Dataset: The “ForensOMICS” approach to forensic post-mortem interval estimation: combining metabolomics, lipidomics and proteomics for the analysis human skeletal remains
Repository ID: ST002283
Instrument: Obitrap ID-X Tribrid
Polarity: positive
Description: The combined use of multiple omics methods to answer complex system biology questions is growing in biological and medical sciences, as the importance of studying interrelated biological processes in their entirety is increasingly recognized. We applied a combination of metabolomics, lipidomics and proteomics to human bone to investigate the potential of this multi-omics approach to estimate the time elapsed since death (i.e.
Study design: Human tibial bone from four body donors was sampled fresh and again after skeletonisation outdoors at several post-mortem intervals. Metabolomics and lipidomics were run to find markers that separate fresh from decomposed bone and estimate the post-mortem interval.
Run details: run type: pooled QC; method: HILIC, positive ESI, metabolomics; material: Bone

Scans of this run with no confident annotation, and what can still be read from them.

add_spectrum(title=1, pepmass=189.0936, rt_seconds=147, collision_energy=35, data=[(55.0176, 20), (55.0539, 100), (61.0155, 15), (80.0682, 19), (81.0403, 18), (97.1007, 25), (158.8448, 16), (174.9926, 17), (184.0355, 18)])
Composition C9H17O2S+; not identified further. This scan alone may not settle the call. (p = 0.92).
Peak assignments: 55.0176 C3H3O+ (C6H14OS lost) | 55.0539 C4H7+ (C5H10O2S lost) | 97.1007 C7H13+ (C2H4O2S lost)
Structure candidates for C9H18O3S [M+H-H2O]+, most likely first: C[S+]([O-])CCCCCCCC(=O)O (in silico) 0.18 | something else 0.82

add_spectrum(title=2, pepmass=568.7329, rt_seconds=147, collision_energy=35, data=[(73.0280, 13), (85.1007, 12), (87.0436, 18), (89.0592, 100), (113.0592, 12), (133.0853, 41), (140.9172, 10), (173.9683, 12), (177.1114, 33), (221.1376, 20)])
Formula: undetermined. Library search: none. The spectrum may be mixed.

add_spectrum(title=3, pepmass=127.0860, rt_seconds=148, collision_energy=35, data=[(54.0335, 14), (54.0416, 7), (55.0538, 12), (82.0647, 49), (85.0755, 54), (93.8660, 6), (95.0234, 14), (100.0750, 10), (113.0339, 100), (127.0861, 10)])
C6H11N2O+; most likely C6H10N2O as [M+H]+. No structure assigned. (p = 0.75) The spectrum may be mixed.
Peak assignments: 54.0335 C3H4N+ (C3H7NO lost) | 55.0538 C4H7+ (C2H4N2O lost) | 82.0647 C5H8N+ (CH3NO lost) | 85.0755 C4H9N2+ (C2H2O lost) | 100.0750 C5H10NO+ (HCN lost) | 127.0861 precursor

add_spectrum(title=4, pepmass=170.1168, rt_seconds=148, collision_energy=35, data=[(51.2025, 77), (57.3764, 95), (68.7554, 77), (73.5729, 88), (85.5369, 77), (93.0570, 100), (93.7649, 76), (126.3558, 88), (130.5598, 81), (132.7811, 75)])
Composition C9H16NO2+; not identified further. This scan alone may not settle the call. Some main peaks are unassigned, so the spectrum may be mixed. The spectrum may be mixed.

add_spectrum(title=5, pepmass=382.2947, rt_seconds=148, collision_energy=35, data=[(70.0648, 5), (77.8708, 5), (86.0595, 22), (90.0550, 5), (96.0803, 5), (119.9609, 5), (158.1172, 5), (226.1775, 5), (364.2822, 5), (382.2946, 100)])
Candidate ion formulas, none certain: C22H40NO4+, score 0.85. If right, neutral C22H39NO4, [M+H]+. Assuming C22H40NO4+: fragments: 364.2822 C22H38NO3+, 158.1172 C8H16NO2+, 96.0803 C6H10N+, 90.0550 C3H8NO2+, 86.0595 C4H8NO+, 70.0648 C4H8N+. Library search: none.

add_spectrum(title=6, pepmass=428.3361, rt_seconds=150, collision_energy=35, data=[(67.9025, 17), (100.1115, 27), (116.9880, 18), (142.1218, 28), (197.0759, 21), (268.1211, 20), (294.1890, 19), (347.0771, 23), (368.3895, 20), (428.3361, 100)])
Best ion formula, uncertain: C24H46NO5+. This scan alone may not settle the call.

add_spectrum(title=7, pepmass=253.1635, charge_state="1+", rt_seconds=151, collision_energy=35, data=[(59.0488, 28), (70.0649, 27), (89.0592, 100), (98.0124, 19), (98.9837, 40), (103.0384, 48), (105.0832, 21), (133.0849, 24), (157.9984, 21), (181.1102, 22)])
Formula: undetermined. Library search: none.

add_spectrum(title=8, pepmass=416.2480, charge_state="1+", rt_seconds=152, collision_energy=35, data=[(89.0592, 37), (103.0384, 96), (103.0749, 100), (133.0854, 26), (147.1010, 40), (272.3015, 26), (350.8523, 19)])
Best ion formula, uncertain: C17H38NO10+. The call may need more than this one scan. (p = 0.78).
Peak assignments: 89.0592 C4H9O2+ | 103.0384 C4H7O3+ | 103.0749 C5H11O2+ | 133.0854 C6H13O3+ | 147.1010 C7H15O3+
